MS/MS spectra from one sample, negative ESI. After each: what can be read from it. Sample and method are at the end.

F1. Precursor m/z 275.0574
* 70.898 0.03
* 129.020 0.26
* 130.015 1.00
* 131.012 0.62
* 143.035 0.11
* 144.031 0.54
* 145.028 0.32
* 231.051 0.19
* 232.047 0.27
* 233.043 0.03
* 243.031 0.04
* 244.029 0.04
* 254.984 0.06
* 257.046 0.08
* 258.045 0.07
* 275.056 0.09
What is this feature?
Likely nickel adduct ion: NiC12H15N3O-. (p = 0.51). Retention time: 1082 s. Energy setting: 30.

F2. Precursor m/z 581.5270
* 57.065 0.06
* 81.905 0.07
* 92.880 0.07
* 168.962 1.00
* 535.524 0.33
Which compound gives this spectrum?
Reads as inorganic or metal-containing ion. This scan alone may not settle the call. (p = 0.78). Retention time: 1089 s. Energy setting: 30.

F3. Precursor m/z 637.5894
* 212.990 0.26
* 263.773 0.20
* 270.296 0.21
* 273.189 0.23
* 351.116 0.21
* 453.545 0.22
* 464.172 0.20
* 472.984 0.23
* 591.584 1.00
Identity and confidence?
Ion formula probably C39H77N2O4-. Some main peaks are unassigned, so the spectrum may be mixed. Retention time: 1077 s. Energy setting: 30.

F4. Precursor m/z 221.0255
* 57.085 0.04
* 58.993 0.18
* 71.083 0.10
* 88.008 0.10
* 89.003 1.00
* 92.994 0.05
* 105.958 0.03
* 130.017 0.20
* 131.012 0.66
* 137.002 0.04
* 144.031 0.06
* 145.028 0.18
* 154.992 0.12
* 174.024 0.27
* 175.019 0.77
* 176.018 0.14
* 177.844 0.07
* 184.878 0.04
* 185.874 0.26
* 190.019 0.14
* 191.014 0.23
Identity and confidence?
Neutral losses: CH2O to 191.014, CH2O2 to 175.019. Retention time: 1073 s. Energy setting: 30.

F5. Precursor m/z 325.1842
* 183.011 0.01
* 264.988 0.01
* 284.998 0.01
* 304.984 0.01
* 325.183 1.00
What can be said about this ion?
Ion formula probably C18H29O3S-. This scan alone may not settle the call. Retention time: 1074 s. Energy setting: 30.

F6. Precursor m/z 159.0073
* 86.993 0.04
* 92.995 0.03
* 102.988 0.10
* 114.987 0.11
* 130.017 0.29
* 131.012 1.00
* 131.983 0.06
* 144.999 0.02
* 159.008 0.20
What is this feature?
Ion C9H3O3-, likely [M-H]- of C9H4O3; structure open. (p = 0.84). Retention time: 1086 s. Energy setting: 30.

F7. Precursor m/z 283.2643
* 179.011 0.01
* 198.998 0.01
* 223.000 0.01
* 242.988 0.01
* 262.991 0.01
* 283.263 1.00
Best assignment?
Composition C18H35O2-; not identified further. Retention time: 1095 s. Energy setting: 30.

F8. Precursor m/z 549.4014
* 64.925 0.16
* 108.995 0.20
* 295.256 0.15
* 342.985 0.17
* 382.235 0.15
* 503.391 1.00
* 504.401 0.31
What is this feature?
Formula candidates: C29H57O9- (43% of fragment height). Neutral losses: CH2O2 to 503.391. Retention time: 1071 s. Energy setting: 30.

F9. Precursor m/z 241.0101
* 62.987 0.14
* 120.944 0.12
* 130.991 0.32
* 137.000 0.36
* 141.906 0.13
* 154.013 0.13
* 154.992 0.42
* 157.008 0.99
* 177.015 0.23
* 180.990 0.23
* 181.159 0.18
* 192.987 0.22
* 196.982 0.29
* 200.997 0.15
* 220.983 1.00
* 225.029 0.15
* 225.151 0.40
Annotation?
Ion formula probably C6H4F7O2-. Retention time: 1093 s. Energy setting: 30.

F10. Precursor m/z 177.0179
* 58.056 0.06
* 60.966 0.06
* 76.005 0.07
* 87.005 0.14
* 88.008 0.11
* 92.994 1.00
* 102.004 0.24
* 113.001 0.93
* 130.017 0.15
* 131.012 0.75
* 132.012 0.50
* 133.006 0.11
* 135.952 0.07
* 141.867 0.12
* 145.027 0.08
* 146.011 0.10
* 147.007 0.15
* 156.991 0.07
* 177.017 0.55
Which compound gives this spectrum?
Neutral losses: CH2O to 147.007, CH2O2 to 131.012, CH2O2 + H2O to 113.001. Retention time: 1083 s. Energy setting: 30.

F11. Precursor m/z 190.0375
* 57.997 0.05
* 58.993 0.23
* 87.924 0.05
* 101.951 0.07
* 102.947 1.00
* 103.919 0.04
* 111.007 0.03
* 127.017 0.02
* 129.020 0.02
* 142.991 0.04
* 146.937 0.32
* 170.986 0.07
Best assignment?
Reads as inorganic or metal-containing ion. (p = 0.80). Retention time: 1079 s. Energy setting: 30.

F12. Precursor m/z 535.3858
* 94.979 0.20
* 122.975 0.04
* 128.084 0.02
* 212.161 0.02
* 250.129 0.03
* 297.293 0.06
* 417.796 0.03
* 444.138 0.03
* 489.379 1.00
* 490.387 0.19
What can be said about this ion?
Formula candidates: C29H51N4O5- (50% of fragment height). Retention time: 1084 s. Energy setting: 30.

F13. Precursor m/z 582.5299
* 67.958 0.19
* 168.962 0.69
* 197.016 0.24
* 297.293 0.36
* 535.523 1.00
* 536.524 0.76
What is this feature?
Reads as inorganic or metal-containing ion. (p = 0.80). Retention time: 1077 s. Energy setting: 30.

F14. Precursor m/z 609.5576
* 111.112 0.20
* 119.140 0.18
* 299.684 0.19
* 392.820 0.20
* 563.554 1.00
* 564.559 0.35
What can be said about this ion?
Ion formula probably C37H73N2O4-. Retention time: 1101 s. Energy setting: 30.

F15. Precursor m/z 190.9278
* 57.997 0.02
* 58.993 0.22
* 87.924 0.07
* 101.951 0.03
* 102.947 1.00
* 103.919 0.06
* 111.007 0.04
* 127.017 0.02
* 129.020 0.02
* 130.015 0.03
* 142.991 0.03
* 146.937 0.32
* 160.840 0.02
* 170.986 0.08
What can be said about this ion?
Reads as inorganic or metal-containing ion. (p = 0.80). Retention time: 1075 s. Energy setting: 30.

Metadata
Source: Homo sapiens
Acquired on: Agilent 6545 QTOF
Sample: strain: MDA-MB-231; genotype: control (empty vector); material: breast cancer cells; extract: 80% methanol; chromatography: Reversed phase; Agilent InfityLab Poroshell 120 SB-C18 (100 x 2.1mm, 2.7um)
Study: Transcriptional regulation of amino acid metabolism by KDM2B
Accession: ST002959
